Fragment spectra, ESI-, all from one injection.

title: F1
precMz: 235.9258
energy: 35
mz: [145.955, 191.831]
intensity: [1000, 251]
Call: Reads as inorganic or metal-containing ion. (p = 0.65). RT = 314 s

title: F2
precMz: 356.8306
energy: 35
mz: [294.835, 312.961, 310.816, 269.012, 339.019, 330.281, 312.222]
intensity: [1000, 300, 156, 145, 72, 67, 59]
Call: Reads as inorganic or metal-containing ion. (p = 0.65). RT = 338 s

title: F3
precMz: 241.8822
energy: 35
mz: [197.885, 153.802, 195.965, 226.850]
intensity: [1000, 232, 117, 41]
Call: Reads as inorganic or metal-containing ion. (p = 0.65). RT = 340 s

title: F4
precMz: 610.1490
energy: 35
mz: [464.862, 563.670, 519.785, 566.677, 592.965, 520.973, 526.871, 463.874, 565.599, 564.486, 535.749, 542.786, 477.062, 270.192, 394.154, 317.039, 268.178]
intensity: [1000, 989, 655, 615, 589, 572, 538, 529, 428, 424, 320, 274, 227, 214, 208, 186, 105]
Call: Best ion formula, uncertain: C27H29O16-. What was isolated is the M+1 isotope of that ion. The spectrum may be mixed. RT = 341 s

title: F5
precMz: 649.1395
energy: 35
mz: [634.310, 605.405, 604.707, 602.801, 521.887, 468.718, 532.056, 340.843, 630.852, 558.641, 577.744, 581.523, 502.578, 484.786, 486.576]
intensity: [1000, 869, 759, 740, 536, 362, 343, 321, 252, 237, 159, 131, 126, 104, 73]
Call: Reads as inorganic or metal-containing ion. (p = 0.65). RT = 357 s

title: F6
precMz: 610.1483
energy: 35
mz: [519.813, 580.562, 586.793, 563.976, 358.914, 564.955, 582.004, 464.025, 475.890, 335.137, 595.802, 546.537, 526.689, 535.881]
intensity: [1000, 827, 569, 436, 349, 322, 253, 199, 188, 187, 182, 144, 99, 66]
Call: Best ion formula, uncertain: C27H29O16-. What was isolated is the M+1 isotope of that ion. The spectrum may be mixed. RT = 363 s

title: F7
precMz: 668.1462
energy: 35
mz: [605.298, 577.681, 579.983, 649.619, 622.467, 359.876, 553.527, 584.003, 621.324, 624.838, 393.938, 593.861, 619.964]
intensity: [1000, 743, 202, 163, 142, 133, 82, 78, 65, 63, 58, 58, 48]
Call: Reads as inorganic or metal-containing ion. (p = 0.65). RT = 372 s

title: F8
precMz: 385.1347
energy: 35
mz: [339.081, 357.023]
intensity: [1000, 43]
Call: Candidate ion formulas, none certain: C27H17N2O- (50% of fragment height). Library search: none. The spectrum may be mixed. RT = 404 s

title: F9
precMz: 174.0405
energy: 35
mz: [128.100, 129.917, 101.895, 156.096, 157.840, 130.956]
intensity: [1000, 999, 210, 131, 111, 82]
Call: Best ion formula, uncertain: C6H8NO5-. Some main peaks are unassigned, so the spectrum may be mixed. RT = 417 s

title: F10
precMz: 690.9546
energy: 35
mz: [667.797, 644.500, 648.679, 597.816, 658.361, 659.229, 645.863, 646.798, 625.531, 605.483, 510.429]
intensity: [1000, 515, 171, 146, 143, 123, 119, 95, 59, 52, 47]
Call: Reads as inorganic or metal-containing ion. (p = 0.65) The spectrum may be mixed. RT = 427 s

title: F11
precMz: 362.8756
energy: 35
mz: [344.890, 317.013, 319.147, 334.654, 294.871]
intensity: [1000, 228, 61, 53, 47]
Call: Reads as inorganic or metal-containing ion. (p = 0.65). RT = 429 s

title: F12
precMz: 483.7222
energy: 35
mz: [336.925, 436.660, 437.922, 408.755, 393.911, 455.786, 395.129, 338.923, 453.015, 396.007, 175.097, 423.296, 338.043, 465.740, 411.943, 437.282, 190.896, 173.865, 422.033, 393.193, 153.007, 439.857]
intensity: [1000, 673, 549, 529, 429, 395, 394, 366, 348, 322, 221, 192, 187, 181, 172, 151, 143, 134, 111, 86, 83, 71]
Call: Reads as inorganic or metal-containing ion. (p = 0.65) The spectrum may be mixed. RT = 458 s

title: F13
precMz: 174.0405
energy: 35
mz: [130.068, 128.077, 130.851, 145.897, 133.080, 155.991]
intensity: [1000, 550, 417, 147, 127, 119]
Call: Best ion formula, uncertain: C6H8NO5-. Some main peaks are unassigned, so the spectrum may be mixed. RT = 483 s

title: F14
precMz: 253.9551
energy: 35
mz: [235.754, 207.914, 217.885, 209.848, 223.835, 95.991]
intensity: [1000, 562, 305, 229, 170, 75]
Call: Reads as inorganic or metal-containing ion. (p = 0.65). RT = 534 s

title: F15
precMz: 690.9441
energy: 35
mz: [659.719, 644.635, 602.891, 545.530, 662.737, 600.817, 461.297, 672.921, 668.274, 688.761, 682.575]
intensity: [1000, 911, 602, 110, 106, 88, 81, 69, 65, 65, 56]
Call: Reads as inorganic or metal-containing ion. (p = 0.65) The spectrum may be mixed. RT = 537 s

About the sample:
Listed for the study as a whole: Petroselinum crispum, blank sample
Acquired on: LTQ-FT (Thermo Fisher Scientific)
Sample: cultivar: Paramount; treatment: cultivation shelf grown; organism: Petroselinum crispum; tissue: root
Project: LC-MS analysis of parsley
